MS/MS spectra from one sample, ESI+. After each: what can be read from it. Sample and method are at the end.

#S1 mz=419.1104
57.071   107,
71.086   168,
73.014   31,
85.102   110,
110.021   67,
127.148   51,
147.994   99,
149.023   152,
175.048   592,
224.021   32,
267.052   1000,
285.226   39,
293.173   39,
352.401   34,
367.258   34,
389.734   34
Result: Fragments with one fitting formula: 149.023 C8H5O3+, 127.148 C9H19+, 85.102 C6H13+, 57.071 C4H9+. No confident formula. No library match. RT = 164 s

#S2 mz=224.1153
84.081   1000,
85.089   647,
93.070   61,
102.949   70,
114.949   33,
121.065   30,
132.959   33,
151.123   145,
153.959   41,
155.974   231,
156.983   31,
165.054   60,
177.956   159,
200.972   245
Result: Fragments with one fitting formula: 151.123 C9H15N2+, 93.070 C7H9+, 84.081 C5H10N+. No confident formula. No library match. RT = 284 s

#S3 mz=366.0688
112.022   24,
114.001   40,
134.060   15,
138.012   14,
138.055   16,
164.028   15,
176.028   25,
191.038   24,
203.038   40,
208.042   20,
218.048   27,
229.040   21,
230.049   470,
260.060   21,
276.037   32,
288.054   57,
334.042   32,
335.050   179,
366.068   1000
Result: Best ion formula, uncertain: C14H16N5O3S2+. Another ion of the same compound would help confirm this. Confidence 0.66. RT = 290 s.
Assigned peaks: 366.068 precursor; 230.049 C10H8N5S+; 229.040 C7H9N4O3S+; 203.038 C9H7N4S+; 191.038 C8H7N4S+; 176.028 C8H6N3S+; 114.001 C4H4NOS+; 112.022 C5H6NS+

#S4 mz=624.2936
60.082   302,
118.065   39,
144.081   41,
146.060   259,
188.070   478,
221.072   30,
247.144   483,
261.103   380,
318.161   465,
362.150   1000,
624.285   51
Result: No confident formula. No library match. RT = 307 s

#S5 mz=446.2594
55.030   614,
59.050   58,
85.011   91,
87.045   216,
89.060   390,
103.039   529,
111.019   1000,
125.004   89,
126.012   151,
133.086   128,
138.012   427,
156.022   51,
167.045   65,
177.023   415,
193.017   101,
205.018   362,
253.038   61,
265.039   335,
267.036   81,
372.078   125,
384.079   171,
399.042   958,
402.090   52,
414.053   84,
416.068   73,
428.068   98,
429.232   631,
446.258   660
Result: Fragments with one fitting formula: 133.086 C6H13O3+, 111.019 C4H3N2O2+, 103.039 C4H7O3+, 89.060 C4H9O2+, 87.045 C4H7O2+, 59.050 C3H7O+. No confident formula. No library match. RT = 309 s

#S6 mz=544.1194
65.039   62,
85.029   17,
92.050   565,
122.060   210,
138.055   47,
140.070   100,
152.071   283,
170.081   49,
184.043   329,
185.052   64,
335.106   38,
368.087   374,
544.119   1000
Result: Fragments with one fitting formula: 138.055 C7H8NO2+, 122.060 C7H8NO+, 92.050 C6H6N+, 65.039 C5H5+. No confident formula. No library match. RT = 315 s

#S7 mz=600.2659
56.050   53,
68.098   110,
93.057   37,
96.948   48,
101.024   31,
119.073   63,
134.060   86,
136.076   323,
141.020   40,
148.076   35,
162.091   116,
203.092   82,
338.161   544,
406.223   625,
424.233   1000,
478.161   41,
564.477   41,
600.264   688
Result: Fragments with one fitting formula: 162.091 C10H12NO+, 136.076 C8H10NO+. Tentative formulas, best first: C28H42NO13+, score 0.19. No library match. RT = 317 s

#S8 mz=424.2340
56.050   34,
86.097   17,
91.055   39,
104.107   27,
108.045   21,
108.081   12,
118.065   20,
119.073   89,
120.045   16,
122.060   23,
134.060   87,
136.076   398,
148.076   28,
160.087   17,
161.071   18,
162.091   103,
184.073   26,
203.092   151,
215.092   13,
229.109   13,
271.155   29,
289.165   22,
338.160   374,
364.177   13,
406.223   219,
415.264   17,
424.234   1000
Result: C23H30N5O3+; most likely C23H29N5O3 as [M+H]+. No structure assigned. RT = 320 s

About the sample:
Sample origin: Homo sapiens
Study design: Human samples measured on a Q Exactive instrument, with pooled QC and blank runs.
Method: Q Exactive
Dataset: data grenoble-08-06-2020-blabla
Repository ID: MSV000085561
